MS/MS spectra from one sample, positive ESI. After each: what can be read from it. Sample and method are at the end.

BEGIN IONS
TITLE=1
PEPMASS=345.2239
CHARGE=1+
176.122 15
175.118 39 C6H15N4O2+
158.092 27 C6H12N3O2+
144.121 20
143.118 31 C7H15N2O+
128.071 9 C6H10NO2+
116.071 27 C5H10NO2+
115.086 8 C5H11N2O+
112.087 13 C5H10N3+
101.035 9 C3H5N2O2+
87.099 29
86.096 52 C5H12N+
84.081 10 C5H10N+
75.055 8 C2H7N2O+
72.081 20 C4H10N+
71.068 12
70.065 100 C4H8N+
60.055 26
END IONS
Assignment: Tentatively Gly-Ile-Arg, CCC(C)C(NC(=O)CN)C(=O)NC(CCCN=C(N)N)C(=O)O or a related isomer (C14H28N6O4, [M+H]+). Class: Polypeptides. tR 10.9 min. CE 50.
Candidates for C14H28N6O4 [M+H]+, with the chance of each: 0.19 Gly-Ile-Arg, CCC(C)C(NC(=O)CN)C(=O)NC(CCCN=C(N)N)C(=O)O; 0.05 glycylleucylarginine, CC(C)CC(NC(=O)CN)C(=O)NC(CCCN=C(N)N)C(=O)O; 0.76 none of these

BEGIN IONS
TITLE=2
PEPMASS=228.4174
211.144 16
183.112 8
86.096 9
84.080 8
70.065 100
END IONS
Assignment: Unassigned. tR 10.9 min. CE 50.

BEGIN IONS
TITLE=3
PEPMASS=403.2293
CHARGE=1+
403.227 16 C16H31N6O6+ precursor
290.145 35 C10H20N5O5+
288.203 15 C12H26N5O3+
112.087 18 C5H10N3+
91.870 12
84.081 12 C5H10N+
72.081 12 C4H10N+
70.065 100 C4H8N+
70.028 12 C3H4NO+
END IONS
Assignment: Tentatively leucylaspartylarginine, CC(C)CC(N)C(=O)NC(CC(=O)O)C(=O)NC(CCCN=C(N)N)C(=O)O or a related isomer (C16H30N6O6, [M+H]+). Class: Polypeptides. This scan alone may not settle the call. tR 10.9 min. CE 50.

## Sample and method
Mass spectrometer: Thermo Orbitrap Exploris 240
Sample: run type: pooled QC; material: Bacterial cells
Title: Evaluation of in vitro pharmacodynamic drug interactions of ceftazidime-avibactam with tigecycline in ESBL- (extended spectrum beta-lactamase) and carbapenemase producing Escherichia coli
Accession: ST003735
